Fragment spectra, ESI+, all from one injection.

{"spectrum": "F1", "prec_mz": 1069.5586, "data": [[127.0388,11,"C6H7O3+"],[129.0542,7,"C6H9O3+"],[141.0181,8,"C6H5O4+"],[145.0497,27,"C6H9O4+"],[147.0647,8,"C6H11O4+"],[217.1958,8],[365.3201,7,"C27H41+"],[405.3533,29],[406.3575,7],[423.3625,100,"C30H47O+"],[424.3653,35],[441.3745,7],[567.4078,13],[599.3943,10,"C36H55O7+"]]}
Result: Likely Soyasaponin bg, CC1=C(O)C(=O)CC(OC2CC(C)(C)CC3C4=CCC5C6(C)CCC(OC7OC(C(=O)O)C(O)C(O)C7OC7OC(CO)C(O)C(O)C7OC7OC(C)C(O)C(O)C7O)C(C)(CO)C6CCC5(C)C4(C)CCC23C)O1 or a close isomer (C54H84O21, [M+H]+). Confidence 0.72. It comes off at 6.1 min.
Ranked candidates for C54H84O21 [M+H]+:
Soyasaponin bg, CC1=C(O)C(=O)CC(OC2CC(C)(C)CC3C4=CCC5C6(C)CCC(OC7OC(C(=O)O)C(O)C(O)C7OC7OC(CO)C(O)C(O)C7OC7OC(C)C(O)C(O)C7O)C(C)(CO)C6CCC5(C)C4(C)CCC23C)O1: 72%
not listed: 28%

{"spectrum": "F2", "prec_mz": 329.1022, "data": [[95.0877,3],[161.0595,15,"C10H9O2+ loss of C8H8O4"],[162.0629,3],[180.0043,23],[195.0280,100,"C9H7O5+ loss of C9H10O"],[196.0303,9],[197.0343,2],[198.0128,6],[329.0995,6,"C18H17O6+ precursor"]]}
Result: [M+H]+ of C18H16O6, probably Betagarin, COc1ccccc1C1CC(=O)c2c(cc3c(c2OC)OCO3)O1. Class: Flavonoids. Confidence 0.74. It comes off at 6.2 min.
Ranked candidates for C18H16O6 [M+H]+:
Betagarin, COc1ccccc1C1CC(=O)c2c(cc3c(c2OC)OCO3)O1: 74%
not listed: 26%

{"spectrum": "F3", "prec_mz": 293.2108, "data": [[105.0689,6,"C8H9+ loss of C10H20O3"],[121.0654,12,"C8H9O+ loss of C10H20O2"],[151.1123,4,"C10H15O+ loss of C8H14O2"],[164.1158,5],[165.1288,6],[293.2116,100,"C18H29O3+ precursor"]]}
Result: Best ion formula, uncertain: C18H29O3+. Confidence 0.72. It comes off at 6.6 min.
Ranked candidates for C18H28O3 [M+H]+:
1-[3-[2-(1-hydroxycyclohexyl)ethyl]phenyl]butane-1,2-diol, CCC(O)C(O)c1cccc(CCC2(O)CCCCC2)c1: 12%
not listed: 88%

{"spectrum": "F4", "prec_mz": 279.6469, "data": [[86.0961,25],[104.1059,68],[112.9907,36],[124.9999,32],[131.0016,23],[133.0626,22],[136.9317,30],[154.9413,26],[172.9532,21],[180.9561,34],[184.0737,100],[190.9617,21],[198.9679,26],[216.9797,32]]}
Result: No formula scored well. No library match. It comes off at 6.9 min.

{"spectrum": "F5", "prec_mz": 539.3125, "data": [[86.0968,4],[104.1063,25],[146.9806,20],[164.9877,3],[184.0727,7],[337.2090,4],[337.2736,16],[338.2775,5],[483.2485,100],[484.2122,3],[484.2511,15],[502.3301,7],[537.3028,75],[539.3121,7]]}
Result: Precursor loses C4H8 to 483.2485. Fragments with one fitting formula: 104.1063 C5H14NO+. No formula scored well. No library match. It comes off at 6.9 min.

{"spectrum": "F6", "prec_mz": 520.3407, "data": [[86.0962,5,"C5H12N+"],[104.1070,18,"C5H14NO+"],[124.9990,8,"C2H6O4P+"],[146.9814,10],[184.0732,100,"C5H15NO4P+"],[185.0781,7],[258.1113,4,"C15H16NO3+"],[313.2725,13,"C19H37O3+"],[337.2741,3],[459.2460,8],[502.3248,4],[518.3221,4],[520.3401,18,"C26H51NO7P+ precursor"]]}
Result: Tentatively the lipid LPC 18:2 (C26H50NO7P, [M+H]+). Confidence 0.54. It comes off at 6.9 min.

{"spectrum": "F7", "prec_mz": 279.2318, "data": [[67.0556,22],[79.0532,15,"C6H7+"],[81.0703,54,"C6H9+ loss of C12H22O2"],[91.0542,15,"C7H7+ loss of C11H24O2"],[93.0696,19,"C7H9+ loss of C11H22O2"],[95.0854,100,"C7H11+ loss of C11H20O2"],[107.0854,24,"C8H11+ loss of C10H20O2"],[109.1026,26],[121.1008,13,"C9H13+ loss of C9H18O2"],[123.1167,13,"C9H15+ loss of C9H16O2"],[131.0861,20,"C10H11+ loss of C8H20O2"],[135.1175,22,"C10H15+ loss of C8H16O2"],[145.1013,15,"C11H13+ loss of C7H18O2"],[149.1301,19]]}
Result: Likely the lipid FA 18:3 (C18H30O2, [M+H]+). Confidence 0.81. It comes off at 7.2 min.

{"spectrum": "F8", "prec_mz": 295.2268, "data": [[79.0546,27,"C6H7+"],[81.0339,65,"C5H5O+"],[81.0704,33,"C6H9+"],[91.0549,26,"C7H7+"],[93.0700,33,"C7H9+"],[95.0493,45,"C6H7O+"],[105.0691,28,"C8H9+ loss of C10H22O3"],[107.0850,39,"C8H11+ loss of C10H20O3"],[109.1009,27,"C8H13+ loss of C10H18O3"],[119.0848,28,"C9H11+ loss of C9H20O3"],[133.1008,43,"C10H13+ loss of C8H18O3"],[147.1173,24,"C11H15+ loss of C7H16O3"],[151.1116,100,"C10H15O+ loss of C8H16O2"],[165.1272,71,"C11H17O+ loss of C7H14O2"]]}
Result: Tentatively the lipid FA 18:3;O (C18H30O3, [M+H]+). Confidence 0.59. It comes off at 7.3 min.

{"spectrum": "F9", "prec_mz": 780.5530, "data": [[146.9809,12,"C2H5NaO4P+"],[184.0731,100],[185.0766,4],[575.4971,6],[576.5095,2],[577.5176,2],[597.4844,8],[598.4890,4],[599.5065,2],[721.4771,11,"C39H71NaO8P+ loss of C3H9N"],[722.4718,4],[780.5500,14,"C42H80NNaO8P+ precursor"]]}
Result: Best ion formula, uncertain: C42H80NNaO8P+. Class: Glycerophospholipids. Confidence 0.62. It comes off at 8.7 min.

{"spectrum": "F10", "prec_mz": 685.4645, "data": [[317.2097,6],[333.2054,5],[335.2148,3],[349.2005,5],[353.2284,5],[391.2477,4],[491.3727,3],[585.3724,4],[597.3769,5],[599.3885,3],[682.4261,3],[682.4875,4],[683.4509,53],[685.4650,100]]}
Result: Tentative formulas, best first: C39H66NaO8+ 0.31. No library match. It comes off at 9.1 min.

{"spectrum": "F11", "prec_mz": 433.2850, "data": [[188.1062,42,"C12H14NO+"],[202.1228,11,"C13H16NO+"],[203.1167,26,"C12H15N2O+"],[216.1365,100],[217.1401,18],[231.1481,49,"C14H19N2O+"],[349.1920,12,"C22H25N2O2+ loss of C6H12"],[375.2067,73,"C24H27N2O2+ loss of C4H10"],[376.2106,24],[377.2223,43,"C24H29N2O2+ loss of C4H8"],[416.2599,21],[417.2574,17],[418.2624,17,"C27H34N2O2+•"],[433.2850,87,"C28H37N2O2+ precursor"]]}
Result: The ion is C28H37N2O2+. Class: Quinolines and derivatives. Confidence 0.95. It comes off at 9.3 min.

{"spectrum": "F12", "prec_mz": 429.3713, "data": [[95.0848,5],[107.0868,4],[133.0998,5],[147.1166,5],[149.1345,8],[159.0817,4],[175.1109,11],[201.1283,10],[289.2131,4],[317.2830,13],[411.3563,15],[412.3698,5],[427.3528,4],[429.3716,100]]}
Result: Best ion formula, uncertain: C29H49O2+. It comes off at 9.7 min.

{"spectrum": "F13", "prec_mz": 284.2952, "data": [[84.0812,9,"C5H10N+"],[98.0978,3],[266.2824,16,"C18H36N+ loss of H2O"],[284.2951,100,"C18H38NO+ precursor"]]}
Result: Likely formula C18H37NO ([M+H]+, ion C18H38NO+). Confidence 0.82. It comes off at 9.7 min.

{"spectrum": "F14", "prec_mz": 495.2998, "data": [[85.1006,1,"C6H13+"],[307.1329,1],[495.3000,100,"C29H45NaO3P+ precursor"]]}
Result: Likely formula C29H45O3P ([M+Na]+, ion C29H45NaO3P+). Class: Benzene and substituted derivatives. This ion alone may not settle the call. Confidence 0.88. It comes off at 9.8 min.

{"spectrum": "F15", "prec_mz": 326.3415, "data": [[74.0612,4],[282.3163,2,"C19H40N+ loss of C2H4O"],[284.2938,13,"C18H38NO+ loss of C3H6"],[285.2966,5],[324.3236,4],[326.3418,100,"C21H44NO+ precursor"]]}
Result: Likely formula C21H43NO ([M+H]+, ion C21H44NO+). Confidence 0.89. It comes off at 9.8 min.

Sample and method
Source given for the study: food metagenome
Mass spectrometer: maXis
Food description: mazuri wild herbivore boost supplement 35
Material: Grain_mixtures_zoo_foods_soy_base
Extract: ethanol
Method: C18 RP-UHPLC, positive mode LC-MS/MS, Bruker maXis Impact
Title: GFOP - Food - Plate22 grain complex
Accession: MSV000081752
